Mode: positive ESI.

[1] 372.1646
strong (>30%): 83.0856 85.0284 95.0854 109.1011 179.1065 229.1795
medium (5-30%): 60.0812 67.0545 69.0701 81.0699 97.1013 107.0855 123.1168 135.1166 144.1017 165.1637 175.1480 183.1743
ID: Tentative composition C17H26NO8+. RT = 246 s.
Peak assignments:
m/z 67.0545 C5H7+
m/z 69.0701 C5H9+
m/z 81.0699 C6H9+
m/z 83.0856 C6H11+
m/z 85.0284 C4H5O2+
m/z 95.0854 C7H11+
m/z 97.1013 C7H13+
m/z 107.0855 C8H11+
m/z 109.1011 C8H13+
m/z 123.1168 C9H15+
m/z 135.1166 C10H15+
m/z 165.1637 C12H21+
m/z 175.1480 C13H19+
m/z 179.1065 C11H15O2+
m/z 183.1743 C12H23O+

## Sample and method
Organism: Homo sapiens
MS platform: Q Exactive
Clinical group: no diabetes, overweight
Material: urine
Method: C18 RP-UHPLC, positive mode, Q Exactive
Data set: IIN - Seed Urine Data
Repository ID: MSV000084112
